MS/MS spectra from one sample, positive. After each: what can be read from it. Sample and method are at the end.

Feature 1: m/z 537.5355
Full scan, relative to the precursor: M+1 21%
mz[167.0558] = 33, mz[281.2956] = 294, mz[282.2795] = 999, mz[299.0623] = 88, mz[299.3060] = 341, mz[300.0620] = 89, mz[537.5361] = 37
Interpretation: Best ion formula, uncertain: C34H69N2O2+. This spectrum alone may not be enough to confirm it. (p = 0.82). RT 1228 s. Collision energy 27.5.
Peak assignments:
  537.5361 = precursor
  299.3060 = C18H39N2O+
  282.2795 = C18H36NO+
  281.2956 = C18H37N2+
Ranked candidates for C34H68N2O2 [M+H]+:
  N-[2-(hexadecanoylamino)ethyl]hexadecanamide, CCCCCCCCCCCCCCCC(=O)NCCNC(=O)CCCCCCCCCCCCCCC 0.48
  not listed 0.52

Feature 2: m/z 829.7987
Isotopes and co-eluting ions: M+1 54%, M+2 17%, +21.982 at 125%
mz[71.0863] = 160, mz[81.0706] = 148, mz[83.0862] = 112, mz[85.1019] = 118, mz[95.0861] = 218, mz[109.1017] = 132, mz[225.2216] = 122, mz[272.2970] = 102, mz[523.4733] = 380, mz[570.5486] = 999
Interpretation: Fragments with one fitting formula: 109.1017 C8H13+, 95.0861 C7H11+, 85.1019 C6H13+, 83.0862 C6H11+, 81.0706 C6H9+, 71.0863 C5H11+. No formula scored well. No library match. RT 1229 s. Collision energy 27.5.

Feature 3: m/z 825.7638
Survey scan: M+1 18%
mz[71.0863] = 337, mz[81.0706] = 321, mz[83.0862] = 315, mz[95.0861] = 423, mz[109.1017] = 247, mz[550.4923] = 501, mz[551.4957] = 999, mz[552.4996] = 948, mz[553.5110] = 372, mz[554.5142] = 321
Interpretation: Fragments with one fitting formula: 109.1017 C8H13+, 95.0861 C7H11+, 83.0862 C6H11+, 81.0706 C6H9+, 71.0863 C5H11+. No formula scored well. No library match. RT 1232 s. Collision energy 27.5.

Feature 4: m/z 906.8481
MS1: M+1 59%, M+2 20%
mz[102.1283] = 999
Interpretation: Best ion formula, uncertain: C57H112NO6+. Class: Glycerolipids. (p = 0.83). RT 1232 s. Collision energy 27.5.

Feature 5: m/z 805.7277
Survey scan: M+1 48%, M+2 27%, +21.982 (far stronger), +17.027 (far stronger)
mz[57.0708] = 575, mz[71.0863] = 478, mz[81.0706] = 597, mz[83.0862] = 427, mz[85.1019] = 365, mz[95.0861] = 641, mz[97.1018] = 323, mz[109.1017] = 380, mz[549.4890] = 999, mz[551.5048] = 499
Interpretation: Best ion formula, uncertain: C51H97O6+. RT 1232 s. Collision energy 27.5.
Peak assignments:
  551.5048 = C35H67O4+
  549.4890 = C35H65O4+
  109.1017 = C8H13+
  97.1018 = C7H13+
  95.0861 = C7H11+
  85.1019 = C6H13+
  83.0862 = C6H11+
  81.0706 = C6H9+
  71.0863 = C5H11+
  57.0708 = C4H9+

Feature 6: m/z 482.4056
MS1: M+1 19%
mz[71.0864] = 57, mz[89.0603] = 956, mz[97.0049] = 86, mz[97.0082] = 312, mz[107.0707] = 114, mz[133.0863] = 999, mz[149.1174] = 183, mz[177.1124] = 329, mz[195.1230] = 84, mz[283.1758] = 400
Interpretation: C25H56NO7+; most likely C25H52O7 as [M+NH4]+. No structure assigned. Class: Organooxygen compounds. (p = 0.88). RT 1234 s. Collision energy 27.5.
Peak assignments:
  283.1758 = C12H27O7+
  195.1230 = C8H19O5+
  149.1174 = C7H17O3+
  107.0707 = C4H11O3+
  71.0864 = C5H11+
Ranked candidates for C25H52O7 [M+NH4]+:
  CCCCCCCCCCCCCOCCOCCOCCOCCOCCOCCO 0.27
  CCCCCCCCCCCC(C)OCCOCCOCCOCCOCCOCCO (in silico) 0.08
  not listed 0.65

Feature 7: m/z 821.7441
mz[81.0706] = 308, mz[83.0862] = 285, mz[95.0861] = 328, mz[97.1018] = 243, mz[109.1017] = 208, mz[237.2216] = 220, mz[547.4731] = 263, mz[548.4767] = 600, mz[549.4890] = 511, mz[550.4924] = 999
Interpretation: Composition C51H98NO6+; not identified further. Class: Glycerolipids. The selected precursor is its M+1 isotope peak. (p = 0.98). RT 1235 s. Collision energy 27.5.

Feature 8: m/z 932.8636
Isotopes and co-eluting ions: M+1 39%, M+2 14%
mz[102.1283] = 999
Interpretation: Best ion formula, uncertain: C59H114NO6+. This scan alone may not settle the call. (p = 0.79). RT 1236 s. Collision energy 27.5.

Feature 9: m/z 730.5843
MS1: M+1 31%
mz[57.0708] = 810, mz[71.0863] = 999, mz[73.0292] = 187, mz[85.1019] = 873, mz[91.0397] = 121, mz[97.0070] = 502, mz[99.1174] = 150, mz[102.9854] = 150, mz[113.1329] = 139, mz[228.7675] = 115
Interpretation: Fragments with one fitting formula: 113.1329 C8H17+, 99.1174 C7H15+, 91.0397 C3H7O3+, 85.1019 C6H13+, 73.0292 C3H5O2+, 71.0863 C5H11+. No formula scored well. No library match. RT 1236 s. Collision energy 27.5.

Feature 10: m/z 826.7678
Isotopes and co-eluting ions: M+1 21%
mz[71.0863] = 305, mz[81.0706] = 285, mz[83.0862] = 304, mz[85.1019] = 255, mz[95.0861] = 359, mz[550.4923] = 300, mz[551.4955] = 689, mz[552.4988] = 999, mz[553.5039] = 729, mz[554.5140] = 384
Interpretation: Fragments with one fitting formula: 95.0861 C7H11+, 85.1019 C6H13+, 83.0862 C6H11+, 81.0706 C6H9+, 71.0863 C5H11+. No formula scored well. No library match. RT 1237 s. Collision energy 27.5.

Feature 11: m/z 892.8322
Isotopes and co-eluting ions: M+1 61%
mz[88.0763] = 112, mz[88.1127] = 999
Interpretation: Best ion formula, uncertain: C56H110NO6+. (p = 0.81). RT 1237 s. Collision energy 27.5.

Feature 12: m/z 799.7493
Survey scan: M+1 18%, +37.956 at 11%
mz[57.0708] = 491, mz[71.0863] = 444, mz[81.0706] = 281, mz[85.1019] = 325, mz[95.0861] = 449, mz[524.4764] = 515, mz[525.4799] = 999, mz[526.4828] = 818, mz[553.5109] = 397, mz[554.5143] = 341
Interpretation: Fragments with one fitting formula: 95.0861 C7H11+, 85.1019 C6H13+, 81.0706 C6H9+, 71.0863 C5H11+. No formula scored well. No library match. RT 1239 s. Collision energy 27.5.

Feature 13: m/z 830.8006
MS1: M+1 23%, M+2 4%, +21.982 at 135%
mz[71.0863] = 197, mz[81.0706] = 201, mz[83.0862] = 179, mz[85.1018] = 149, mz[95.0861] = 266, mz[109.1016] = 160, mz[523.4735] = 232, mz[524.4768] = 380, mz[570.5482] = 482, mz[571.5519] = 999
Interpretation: Fragments with one fitting formula: 109.1016 C8H13+, 95.0861 C7H11+, 85.1018 C6H13+, 83.0862 C6H11+, 81.0706 C6H9+, 71.0863 C5H11+. No formula scored well. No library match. RT 1241 s. Collision energy 27.5.

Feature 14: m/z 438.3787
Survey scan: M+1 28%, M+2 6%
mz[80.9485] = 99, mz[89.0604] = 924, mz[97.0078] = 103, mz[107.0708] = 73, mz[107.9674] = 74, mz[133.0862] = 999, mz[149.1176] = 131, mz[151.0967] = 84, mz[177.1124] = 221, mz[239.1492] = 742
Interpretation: C23H52NO6+; most likely C23H48O6 as [M+NH4]+. No structure assigned. Class: Organooxygen compounds. (p = 0.88). RT 1242 s. Collision energy 27.5.
Peak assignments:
  239.1492 = C10H23O6+
  151.0967 = C6H15O4+
  149.1176 = C7H17O3+
  107.0708 = C4H11O3+
Ranked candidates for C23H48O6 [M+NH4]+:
  2-[2-[2-[2-(2-tridecoxyethoxy)ethoxy]ethoxy]ethoxy]ethanol, CCCCCCCCCCCCCOCCOCCOCCOCCOCCO 0.13
  CCCCCCCCCCCC(C)OCCOCCOCCOCCOCCO (in silico) 0.08
  CCCCCCCC(CCCCC)OCCOCCOCCOCCOCCO 0.03
  not listed 0.76

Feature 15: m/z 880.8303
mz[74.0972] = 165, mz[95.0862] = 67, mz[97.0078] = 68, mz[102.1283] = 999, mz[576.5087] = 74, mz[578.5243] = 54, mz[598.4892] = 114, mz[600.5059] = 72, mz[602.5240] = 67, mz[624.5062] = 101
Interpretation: Best ion formula, uncertain: C55H110NO6+. (p = 0.52) The spectrum may be mixed. RT 1244 s. Collision energy 27.5.
Peak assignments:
  95.0862 = C7H11+

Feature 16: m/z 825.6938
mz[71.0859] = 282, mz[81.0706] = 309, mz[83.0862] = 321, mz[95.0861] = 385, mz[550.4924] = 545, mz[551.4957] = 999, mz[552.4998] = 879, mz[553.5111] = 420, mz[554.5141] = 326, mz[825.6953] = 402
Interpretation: Composition C51H94NaO6+; not identified further. This scan alone may not settle the call. The spectrum may be mixed. RT 1244 s. Collision energy 27.5.

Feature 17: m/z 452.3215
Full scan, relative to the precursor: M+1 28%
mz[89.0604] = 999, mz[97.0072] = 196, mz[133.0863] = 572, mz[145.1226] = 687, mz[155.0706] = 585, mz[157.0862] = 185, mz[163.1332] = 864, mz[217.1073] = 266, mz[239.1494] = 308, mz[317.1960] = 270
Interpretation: [M+NH4]+ of C22H42O8, probably Bis[2-(2-butoxyethoxy)ethyl] hexandioate, CCCCOCCOCCOC(=O)CCCCC(=O)OCCOCCOCCCC. (p = 0.72). RT 1244 s. Collision energy 27.5.
Peak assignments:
  239.1494 = C10H23O6+
  217.1073 = C10H17O5+
  163.1332 = C8H19O3+
  157.0862 = C8H13O3+
  155.0706 = C8H11O3+
  145.1226 = C8H17O2+
  133.0863 = C6H13O3+
  89.0604 = C4H9O2+
Ranked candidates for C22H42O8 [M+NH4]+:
  Bis[2-(2-butoxyethoxy)ethyl] hexandioate, CCCCOCCOCCOC(=O)CCCCC(=O)OCCOCCOCCCC 0.72
  not listed 0.28

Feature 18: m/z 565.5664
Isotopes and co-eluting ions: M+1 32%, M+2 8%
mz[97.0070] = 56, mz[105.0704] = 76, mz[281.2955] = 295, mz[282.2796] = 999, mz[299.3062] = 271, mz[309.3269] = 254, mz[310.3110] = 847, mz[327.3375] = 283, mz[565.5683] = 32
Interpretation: [M+H]+ of C36H72N2O2; probably N-[2-(hexadecanoylamino)ethyl]octadecanamide, CCCCCCCCCCCCCCCCCC(=O)NCCNC(=O)CCCCCCCCCCCCCCC or a near isomer. (p = 0.72). RT 1244 s. Collision energy 27.5.
Peak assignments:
  565.5683 = precursor
  327.3375 = C20H43N2O+
  310.3110 = C20H40NO+
  309.3269 = C20H41N2+
  299.3062 = C18H39N2O+
  282.2796 = C18H36NO+
  281.2955 = C18H37N2+
  105.0704 = C8H9+
Ranked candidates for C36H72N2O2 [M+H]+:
  N-[2-(hexadecanoylamino)ethyl]octadecanamide, CCCCCCCCCCCCCCCCCC(=O)NCCNC(=O)CCCCCCCCCCCCCCC 0.72
  not listed 0.28

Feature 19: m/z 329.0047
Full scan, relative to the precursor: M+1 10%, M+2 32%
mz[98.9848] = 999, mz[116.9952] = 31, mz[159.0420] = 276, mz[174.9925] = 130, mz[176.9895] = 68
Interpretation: Best ion formula, uncertain: C9H19Cl3O4P+. The selected precursor is its M+2 isotope peak. RT 1246 s. Collision energy 27.5.

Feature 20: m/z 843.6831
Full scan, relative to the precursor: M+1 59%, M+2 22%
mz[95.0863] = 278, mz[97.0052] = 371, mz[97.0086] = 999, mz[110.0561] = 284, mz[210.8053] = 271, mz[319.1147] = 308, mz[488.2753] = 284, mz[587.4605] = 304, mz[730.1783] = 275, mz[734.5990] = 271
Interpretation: Composition C51H96KO6+; not identified further. Another ion of the same compound would help confirm this. RT 1248 s. Collision energy 27.5.

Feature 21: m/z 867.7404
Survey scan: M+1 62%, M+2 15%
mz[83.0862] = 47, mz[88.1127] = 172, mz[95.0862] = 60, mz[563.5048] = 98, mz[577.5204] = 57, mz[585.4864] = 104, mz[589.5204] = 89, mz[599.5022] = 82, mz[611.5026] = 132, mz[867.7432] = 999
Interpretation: Best ion formula, uncertain: C54H100NaO6+. Class: Glycerolipids. (p = 0.80). RT 1248 s. Collision energy 27.5.
Peak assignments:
  867.7432 = precursor
  611.5026 = C38H68NaO4+
  599.5022 = C37H68NaO4+
  585.4864 = C36H66NaO4+
  95.0862 = C7H11+
  83.0862 = C6H11+

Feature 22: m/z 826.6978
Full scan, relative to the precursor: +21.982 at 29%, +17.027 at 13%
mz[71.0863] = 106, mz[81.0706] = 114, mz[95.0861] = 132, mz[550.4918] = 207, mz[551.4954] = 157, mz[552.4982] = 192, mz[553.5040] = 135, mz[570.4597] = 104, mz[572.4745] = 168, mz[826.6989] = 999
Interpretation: Composition C51H94NaO6+; not identified further. The selected precursor is its M+1 isotope peak. RT 1249 s. Collision energy 27.5.

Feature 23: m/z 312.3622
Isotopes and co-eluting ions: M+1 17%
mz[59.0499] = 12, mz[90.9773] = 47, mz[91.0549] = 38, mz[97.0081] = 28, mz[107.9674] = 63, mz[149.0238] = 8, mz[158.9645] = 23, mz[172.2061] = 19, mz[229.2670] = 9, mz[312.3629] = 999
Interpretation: Fragments with one fitting formula: 172.2061 C11H26N+, 91.0549 C7H7+, 59.0499 C3H7O+. Often a marker: 91.0549 (benzyl or tropylium); isomers are possible. No formula scored well. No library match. RT 1251 s. Collision energy 27.5.

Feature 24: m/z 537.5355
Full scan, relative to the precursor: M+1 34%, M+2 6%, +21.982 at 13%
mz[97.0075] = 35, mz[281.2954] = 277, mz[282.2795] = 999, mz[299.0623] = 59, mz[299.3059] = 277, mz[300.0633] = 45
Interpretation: [M+H]+ of C34H68N2O2; probably N-[2-(hexadecanoylamino)ethyl]hexadecanamide, CCCCCCCCCCCCCCCC(=O)NCCNC(=O)CCCCCCCCCCCCCCC or a near isomer. Class: Fatty Acyls. (p = 0.73). RT 1252 s. Collision energy 27.5.
Peak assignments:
  299.3059 = C18H39N2O+
  282.2795 = C18H36NO+
  281.2954 = C18H37N2+
Ranked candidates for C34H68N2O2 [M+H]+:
  N-[2-(hexadecanoylamino)ethyl]hexadecanamide, CCCCCCCCCCCCCCCC(=O)NCCNC(=O)CCCCCCCCCCCCCCC 0.73
  2-hexyl-N-[2-(2-hexyldecanoylamino)ethyl]decanamide, CCCCCCCCC(CCCCCC)C(=O)NCCNC(=O)C(CCCCCC)CCCCCCCC 0.04
  not listed 0.23

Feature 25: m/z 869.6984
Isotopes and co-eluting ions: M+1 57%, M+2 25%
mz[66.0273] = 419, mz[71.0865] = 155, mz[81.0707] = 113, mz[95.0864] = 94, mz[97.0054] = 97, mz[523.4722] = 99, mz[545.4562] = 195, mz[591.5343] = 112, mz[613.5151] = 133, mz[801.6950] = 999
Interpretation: Composition C53H98KO6+; not identified further. Another ion of the same compound would help confirm this. RT 1253 s. Collision energy 27.5.

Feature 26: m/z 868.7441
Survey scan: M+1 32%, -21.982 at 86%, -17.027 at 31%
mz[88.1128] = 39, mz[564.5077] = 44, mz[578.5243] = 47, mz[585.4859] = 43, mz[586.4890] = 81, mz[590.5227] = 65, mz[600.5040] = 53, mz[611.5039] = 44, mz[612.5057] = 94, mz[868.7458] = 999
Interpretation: Best ion formula, uncertain: C54H100NaO6+. The selected precursor is its M+1 isotope peak. RT 1254 s. Collision energy 27.5.

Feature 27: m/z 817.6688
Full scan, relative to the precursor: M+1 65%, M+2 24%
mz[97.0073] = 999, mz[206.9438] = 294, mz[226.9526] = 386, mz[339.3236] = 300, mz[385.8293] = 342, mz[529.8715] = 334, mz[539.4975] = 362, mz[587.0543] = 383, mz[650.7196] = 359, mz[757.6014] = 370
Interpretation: Composition C49H94KO6+; not identified further. Another ion of the same compound would help confirm this. Some main peaks are unassigned, so the spectrum may be mixed. RT 1254 s. Collision energy 27.5.

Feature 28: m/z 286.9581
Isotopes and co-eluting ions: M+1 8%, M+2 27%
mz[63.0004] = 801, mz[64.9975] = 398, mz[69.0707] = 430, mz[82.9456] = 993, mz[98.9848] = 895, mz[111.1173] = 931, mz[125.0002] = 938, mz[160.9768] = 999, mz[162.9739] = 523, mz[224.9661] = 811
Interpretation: Composition C6H13Cl3O4P+; not identified further. The selected precursor is its M+2 isotope peak. RT 1255 s. Collision energy 27.5.

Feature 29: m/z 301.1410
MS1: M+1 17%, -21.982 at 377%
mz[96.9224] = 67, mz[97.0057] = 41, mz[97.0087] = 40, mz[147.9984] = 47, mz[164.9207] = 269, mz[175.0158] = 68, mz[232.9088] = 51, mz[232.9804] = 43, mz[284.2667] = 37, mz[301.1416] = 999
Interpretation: Best ion formula, uncertain: C16H22NaO4+. This scan alone may not settle the call. RT 1259 s. Collision energy 27.5.

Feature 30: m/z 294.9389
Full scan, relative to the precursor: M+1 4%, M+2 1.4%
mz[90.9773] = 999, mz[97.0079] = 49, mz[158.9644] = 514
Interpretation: Reads as inorganic or metal-containing ion. (p = 0.80). RT 1259 s. Collision energy 27.5.

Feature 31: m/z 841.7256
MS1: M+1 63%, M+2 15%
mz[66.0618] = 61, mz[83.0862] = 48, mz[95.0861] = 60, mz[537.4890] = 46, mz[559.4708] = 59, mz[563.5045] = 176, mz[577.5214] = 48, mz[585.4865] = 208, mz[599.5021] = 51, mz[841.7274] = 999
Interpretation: C52H98NaO6+; most likely C52H98O6 as [M+Na]+. No structure assigned. Class: Glycerolipids. (p = 0.90). RT 1259 s. Collision energy 27.5.
Peak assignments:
  841.7274 = precursor
  599.5021 = C37H68NaO4+
  585.4865 = C36H66NaO4+
  577.5214 = C37H69O4+
  559.4708 = C34H64NaO4+
  95.0861 = C7H11+
  83.0862 = C6H11+

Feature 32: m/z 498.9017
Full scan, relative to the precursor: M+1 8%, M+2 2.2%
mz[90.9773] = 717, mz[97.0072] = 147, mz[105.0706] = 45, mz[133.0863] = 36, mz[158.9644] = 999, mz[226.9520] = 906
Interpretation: Probably not a sample metabolite as such: salt cluster ion, C7H3O10F6Na6+. (p = 0.96). RT 1261 s. Collision energy 27.5.

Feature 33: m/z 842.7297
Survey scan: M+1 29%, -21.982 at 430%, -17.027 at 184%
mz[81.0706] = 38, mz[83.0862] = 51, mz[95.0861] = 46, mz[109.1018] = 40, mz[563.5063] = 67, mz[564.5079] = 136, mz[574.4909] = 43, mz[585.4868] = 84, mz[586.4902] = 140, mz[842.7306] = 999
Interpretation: Composition C52H98NaO6+; not identified further. Class: Glycerolipids. The selected precursor is its M+1 isotope peak. (p = 0.90). RT 1262 s. Collision energy 27.5.

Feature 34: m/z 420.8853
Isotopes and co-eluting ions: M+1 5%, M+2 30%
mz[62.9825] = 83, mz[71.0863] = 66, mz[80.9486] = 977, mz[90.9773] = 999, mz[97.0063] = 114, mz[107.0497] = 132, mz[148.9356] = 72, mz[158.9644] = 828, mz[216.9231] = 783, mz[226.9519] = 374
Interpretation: Reads as inorganic or metal-containing ion. (p = 0.80). RT 1262 s. Collision energy 27.5.

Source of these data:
Sample origin: Homo sapiens
Instrument: Thermo Q Exactive Orbitrap
Run details: method: hexane phase; reversed phase C18; positive mode; extract: hexane phase; material: Adipocyte spheroids; treatment: adipogenic differentiation cocktail; time: day 19; strain: TERT-hWA
Project: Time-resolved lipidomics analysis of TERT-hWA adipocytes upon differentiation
